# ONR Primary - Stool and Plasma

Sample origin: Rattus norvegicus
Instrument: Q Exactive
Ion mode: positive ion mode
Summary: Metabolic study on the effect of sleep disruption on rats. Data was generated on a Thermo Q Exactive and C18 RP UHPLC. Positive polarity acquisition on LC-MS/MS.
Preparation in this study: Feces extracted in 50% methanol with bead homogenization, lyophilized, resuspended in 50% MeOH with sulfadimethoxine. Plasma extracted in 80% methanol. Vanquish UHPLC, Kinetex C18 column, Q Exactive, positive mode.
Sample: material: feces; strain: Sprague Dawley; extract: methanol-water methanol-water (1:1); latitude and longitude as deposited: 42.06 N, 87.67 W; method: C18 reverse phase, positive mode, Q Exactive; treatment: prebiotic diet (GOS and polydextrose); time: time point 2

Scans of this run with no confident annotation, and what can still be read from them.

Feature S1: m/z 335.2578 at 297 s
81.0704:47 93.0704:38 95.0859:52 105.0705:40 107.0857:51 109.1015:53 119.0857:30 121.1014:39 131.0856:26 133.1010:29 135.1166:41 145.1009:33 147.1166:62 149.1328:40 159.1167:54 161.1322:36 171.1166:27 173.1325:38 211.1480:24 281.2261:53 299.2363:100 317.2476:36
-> [M+H]+ of C21H34O3; a weak lead is 11-Keto-pregnanediol, CC(O)C1CCC2C3CCC4CC(O)CCC4(C)C3C(=O)CC12C or something close to it.
Annotated peaks: 317.2476: C21H33O2+ | 299.2363: C21H31O+ | 281.2261: C21H29+ | 173.1325: C13H17+ | 171.1166: C13H15+ | 161.1322: C12H17+ | 159.1167: C12H15+ | 149.1328: C11H17+ | 147.1166: C11H15+ | 145.1009: C11H13+ | 135.1166: C10H15+ | 133.1010: C10H13+ | 131.0856: C10H11+ | 121.1014: C9H13+ | 119.0857: C9H11+ | 109.1015: C8H13+ | 107.0857: C8H11+ | 105.0705: C8H9+ | 95.0859: C7H11+ | 93.0704: C7H9+ | 81.0704: C6H9+
Ranked candidates for C21H34O3 [M+H]+: 11-Keto-pregnanediol, CC(O)C1CCC2C3CCC4CC(O)CCC4(C)C3C(=O)CC12C, p=11% | none of these, p=89%

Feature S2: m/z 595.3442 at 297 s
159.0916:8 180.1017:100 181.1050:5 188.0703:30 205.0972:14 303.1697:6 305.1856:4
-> By mass alone: 159.0916 C10H11N2+. Candidate ion formulas, none certain: C28H47N6O8+, score 0.19. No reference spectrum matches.

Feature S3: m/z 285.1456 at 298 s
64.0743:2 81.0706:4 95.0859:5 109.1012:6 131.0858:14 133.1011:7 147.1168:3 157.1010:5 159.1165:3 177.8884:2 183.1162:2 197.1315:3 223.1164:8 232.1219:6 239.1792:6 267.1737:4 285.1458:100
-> Ion C16H22NaO3+, likely [M+Na]+ of C16H22O3; structure open. A better scan would help confirm this.
Annotated peaks: 285.1458: C16H22NaO3+ (precursor) | 183.1162: C14H15+ | 159.1165: C12H15+ | 157.1010: C12H13+ | 147.1168: C11H15+ | 133.1011: C10H13+ | 131.0858: C10H11+ | 109.1012: C8H13+ | 95.0859: C7H11+ | 81.0706: C6H9+
Ranked candidates for C16H22O3 [M+Na]+: fencibutirol, CCC(C(=O)O)C1(O)CCC(c2ccccc2)CC1, p=28% | 2-(1-hydroxy-4-methylcyclohexyl)-2-phenylpropanoic acid, CC1CCC(O)(C(C)(C(=O)O)c2ccccc2)CC1, p=6% | CC(=O)C(c1ccoc1)C1(C)CCCC(C)(C)C1=O, p=3% | none of these, p=63%

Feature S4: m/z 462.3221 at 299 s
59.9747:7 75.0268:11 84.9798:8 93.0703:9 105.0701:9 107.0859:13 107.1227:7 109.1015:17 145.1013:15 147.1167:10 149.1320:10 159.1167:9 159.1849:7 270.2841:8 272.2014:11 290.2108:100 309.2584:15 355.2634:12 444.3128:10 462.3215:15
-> Ion C27H44NO5+, likely [M+H]+ of C27H43NO5; structure open.
Annotated peaks: 462.3215: C27H44NO5+ (precursor) | 355.2634: C24H35O2+ | 309.2584: C23H33+ | 290.2108: C18H28NO2+ | 272.2014: C18H26NO+ | 159.1167: C12H15+ | 149.1320: C11H17+ | 147.1167: C11H15+ | 145.1013: C11H13+ | 109.1015: C8H13+ | 107.0859: C8H11+ | 105.0701: C8H9+ | 93.0703: C7H9+
Ranked candidates for C27H43NO5 [M+H]+: CC(NC(=O)CCC(C)C1CCC2C3CCC4CC(O)CCC4(C)C3CC(=O)C12C)C(=O)O (in silico), p=10% | CC(CCC(=O)N(C)CC(=O)O)C1CCC2C3CCC4CC(O)CCC4(C)C3CC(=O)C12C (in silico), p=3% | none of these, p=87%

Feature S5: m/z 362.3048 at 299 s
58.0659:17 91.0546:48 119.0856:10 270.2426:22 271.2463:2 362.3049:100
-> [M]+ of C23H40NO2; a weak lead is C[N+](C)(CCCCCCCCCCCCCC(=O)O)Cc1ccccc1 or something close to it.
Annotated peaks: 362.3049: C23H40NO2+ (precursor) | 270.2426: C16H32NO2+ | 119.0856: C9H11+ | 91.0546: C7H7+ | 58.0659: C3H8N+
Ranked candidates for C23H40NO2 [M]+: C[N+](C)(CCCCCCCCCCCCCC(=O)O)Cc1ccccc1, p=68% | none of these, p=32%

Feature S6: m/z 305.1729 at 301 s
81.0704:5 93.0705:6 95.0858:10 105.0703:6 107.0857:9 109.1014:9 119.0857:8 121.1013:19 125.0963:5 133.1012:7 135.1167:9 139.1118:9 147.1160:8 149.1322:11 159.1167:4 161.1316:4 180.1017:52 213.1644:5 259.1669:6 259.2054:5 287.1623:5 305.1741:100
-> Best ion formula, uncertain: C18H25O4+.
Annotated peaks: 305.1741: C18H25O4+ (precursor) | 213.1644: C16H21+ | 161.1316: C12H17+ | 159.1167: C12H15+ | 149.1322: C11H17+ | 147.1160: C11H15+ | 139.1118: C9H15O+ | 135.1167: C10H15+ | 133.1012: C10H13+ | 125.0963: C8H13O+ | 121.1013: C9H13+ | 119.0857: C9H11+ | 109.1014: C8H13+ | 107.0857: C8H11+ | 105.0703: C8H9+ | 95.0858: C7H11+ | 93.0705: C7H9+ | 81.0704: C6H9+

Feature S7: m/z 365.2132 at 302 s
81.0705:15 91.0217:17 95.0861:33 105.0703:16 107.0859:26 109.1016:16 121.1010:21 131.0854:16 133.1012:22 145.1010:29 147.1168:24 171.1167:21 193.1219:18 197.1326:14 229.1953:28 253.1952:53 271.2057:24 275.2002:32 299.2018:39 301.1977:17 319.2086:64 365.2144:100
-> Precursor loses CH2O2 to 319.2086, CH2O2 + H2O to 301.1977. By mass alone: 171.1167 C13H15+, 147.1168 C11H15+, 145.1010 C11H13+, 133.1012 C10H13+, 131.0854 C10H11+, 121.1010 C9H13+, 109.1016 C8H13+, 107.0859 C8H11+, 105.0703 C8H9+, 95.0861 C7H11+, 81.0705 C6H9+. No confident formula. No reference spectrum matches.

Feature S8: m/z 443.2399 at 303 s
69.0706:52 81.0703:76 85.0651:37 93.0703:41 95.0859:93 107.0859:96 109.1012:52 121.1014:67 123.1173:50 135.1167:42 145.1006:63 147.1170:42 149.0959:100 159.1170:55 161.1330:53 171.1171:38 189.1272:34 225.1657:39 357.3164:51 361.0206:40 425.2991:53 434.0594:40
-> Candidate ion formulas, none certain: C19H40O9P+, score 0.60. The first would be C19H39O9P as [M+H]+. If C19H40O9P+: fragment formulas: 189.1272 C13H17O+, 171.1171 C13H15+, 161.1330 C12H17+, 159.1170 C12H15+, 149.0959 C10H13O+, 147.1170 C11H15+, 145.1006 C11H13+, 135.1167 C10H15+, 123.1173 C9H15+, 121.1014 C9H13+, 109.1012 C8H13+, 107.0859 C8H11+, 95.0859 C7H11+, 93.0703 C7H9+, 85.0651 C5H9O+, 81.0703 C6H9+, 69.0706 C5H9+. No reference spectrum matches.

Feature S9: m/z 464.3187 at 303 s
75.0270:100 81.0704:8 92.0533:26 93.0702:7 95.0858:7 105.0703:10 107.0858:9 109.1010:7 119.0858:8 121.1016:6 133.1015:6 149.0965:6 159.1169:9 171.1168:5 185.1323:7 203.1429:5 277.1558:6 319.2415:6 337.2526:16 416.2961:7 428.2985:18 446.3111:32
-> Tentatively CSCCNC(=O)CCC(C)C1CCC2C3C(O)CC4CC(O)CCC4(C)C3CC(O)C12C (C27H47NO4S, [M+H-H2O]+).
Annotated peaks: 428.2985: C27H42NOS+ | 337.2526: C24H33O+ | 319.2415: C24H31+ | 203.1429: C14H19O+ | 185.1323: C14H17+ | 171.1168: C13H15+ | 159.1169: C12H15+ | 149.0965: C10H13O+ | 133.1015: C10H13+ | 121.1016: C9H13+ | 119.0858: C9H11+ | 109.1010: C8H13+ | 107.0858: C8H11+ | 105.0703: C8H9+ | 95.0858: C7H11+ | 93.0702: C7H9+ | 92.0533: C3H10NS+ | 81.0704: C6H9+ | 75.0270: C3H7S+
Ranked candidates for C27H47NO4S [M+H-H2O]+: CSCCNC(=O)CCC(C)C1CCC2C3C(O)CC4CC(O)CCC4(C)C3CC(O)C12C, p=56% | CSCCNC(=O)CCC(C)C1CCC2C3C(O)C(O)C4CC(O)CCC4(C)C3CCC12C, p=9% | none of these, p=35%

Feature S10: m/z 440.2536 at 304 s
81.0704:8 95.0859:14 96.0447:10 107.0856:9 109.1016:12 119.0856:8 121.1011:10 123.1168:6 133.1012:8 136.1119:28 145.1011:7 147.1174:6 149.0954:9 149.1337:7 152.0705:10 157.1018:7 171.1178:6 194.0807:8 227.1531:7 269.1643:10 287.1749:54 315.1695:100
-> Best ion formula, uncertain: C25H34N3O4+. This ion alone may not settle the call.
Annotated peaks: 315.1695: C18H23N2O3+ | 287.1749: C17H23N2O2+ | 269.1643: C17H21N2O+ | 194.0807: C10H12NO3+ | 171.1178: C13H15+ | 157.1018: C12H13+ | 152.0705: C8H10NO2+ | 149.0954: C10H13O+ | 147.1174: C11H15+ | 145.1011: C11H13+ | 136.1119: C9H14N+ | 133.1012: C10H13+ | 123.1168: C9H15+ | 121.1011: C9H13+ | 119.0856: C9H11+ | 109.1016: C8H13+ | 107.0856: C8H11+ | 96.0447: C5H6NO+ | 95.0859: C7H11+ | 81.0704: C6H9+

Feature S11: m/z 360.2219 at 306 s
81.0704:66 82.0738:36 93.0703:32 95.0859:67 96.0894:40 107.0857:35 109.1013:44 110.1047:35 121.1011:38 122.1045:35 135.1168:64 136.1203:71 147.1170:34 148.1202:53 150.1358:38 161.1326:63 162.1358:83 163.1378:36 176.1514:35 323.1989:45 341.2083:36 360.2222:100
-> By mass alone: 161.1326 C12H17+, 147.1170 C11H15+, 135.1168 C10H15+, 121.1011 C9H13+, 109.1013 C8H13+, 107.0857 C8H11+, 95.0859 C7H11+, 93.0703 C7H9+, 81.0704 C6H9+. No confident formula. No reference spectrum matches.

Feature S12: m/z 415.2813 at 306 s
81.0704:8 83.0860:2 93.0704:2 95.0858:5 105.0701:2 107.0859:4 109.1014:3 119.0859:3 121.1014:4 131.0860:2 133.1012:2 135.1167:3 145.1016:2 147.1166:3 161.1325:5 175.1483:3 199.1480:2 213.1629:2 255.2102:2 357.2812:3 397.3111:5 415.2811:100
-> [M+Na]+ of C24H40O4; probably Deoxycholic acid, CC(CCC(=O)O)C1CCC2C3CCC4CC(O)CCC4(C)C3CC(O)C12C or a near isomer.
Annotated peaks: 415.2811: C24H40NaO4+ (precursor) | 255.2102: C19H27+ | 199.1480: C15H19+ | 175.1483: C13H19+ | 161.1325: C12H17+ | 147.1166: C11H15+ | 145.1016: C11H13+ | 135.1167: C10H15+ | 133.1012: C10H13+ | 131.0860: C10H11+ | 121.1014: C9H13+ | 119.0859: C9H11+ | 109.1014: C8H13+ | 107.0859: C8H11+ | 105.0701: C8H9+ | 95.0858: C7H11+ | 93.0704: C7H9+ | 83.0860: C6H11+ | 81.0704: C6H9+
Ranked candidates for C24H40O4 [M+Na]+: Deoxycholic acid, CC(CCC(=O)O)C1CCC2C3CCC4CC(O)CCC4(C)C3CC(O)C12C, p=11% | 1beta,3alpha-Dihydroxy-5beta-cholan-24-oic Acid, CC(CCC(=O)O)C1CCC2C3CCC4CC(O)CC(O)C4(C)C3CCC12C, p=10% | CC(CCC(=O)O)C1CCC2C3CCC4CC(O)CCC4(C)C3C(O)CC12C, p=9% | COC(=O)CC(C)C1CCC2C3C(O)CC4CC(O)CCC4(C)C3CCC12C, p=6% | CC(CCC(=O)O)C1CCC2C3C(CCC12C)C1(C)CCCCC1CC3(O)O, p=6% | none of these, p=58%

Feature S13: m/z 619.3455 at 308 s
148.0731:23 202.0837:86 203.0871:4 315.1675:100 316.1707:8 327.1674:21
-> Likely Stercobilinogen, CCC1C(=O)NC(Cc2[nH]c(Cc3[nH]c(CC4NC(=O)C(C)C4CC)c(C)c3CCC(=O)O)c(CCC(=O)O)c2C)C1C (C33H48N4O6, [M+Na]+).
Annotated peaks: 202.0837: C10H13NNaO2+ | 148.0731: C7H11NNaO+
Ranked candidates for C33H48N4O6 [M+Na]+: Stercobilinogen, CCC1C(=O)NC(Cc2[nH]c(Cc3[nH]c(CC4NC(=O)C(C)C4CC)c(C)c3CCC(=O)O)c(CCC(=O)O)c2C)C1C, p=77% | none of these, p=23%

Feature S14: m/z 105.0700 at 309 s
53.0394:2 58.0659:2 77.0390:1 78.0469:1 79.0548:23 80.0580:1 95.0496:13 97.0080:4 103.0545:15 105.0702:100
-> Ion formula C8H9+; adduct and structure open.

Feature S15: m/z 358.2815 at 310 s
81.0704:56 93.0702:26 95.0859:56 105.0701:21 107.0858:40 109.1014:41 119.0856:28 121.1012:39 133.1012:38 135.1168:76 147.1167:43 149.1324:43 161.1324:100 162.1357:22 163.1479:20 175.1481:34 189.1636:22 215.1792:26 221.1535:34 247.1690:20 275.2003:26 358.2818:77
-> By mass alone: 163.1479 C12H19+, 161.1324 C12H17+, 149.1324 C11H17+, 147.1167 C11H15+, 135.1168 C10H15+, 133.1012 C10H13+, 121.1012 C9H13+, 119.0856 C9H11+, 109.1014 C8H13+, 107.0858 C8H11+, 105.0701 C8H9+, 95.0859 C7H11+, 93.0702 C7H9+, 81.0704 C6H9+. No confident formula. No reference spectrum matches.
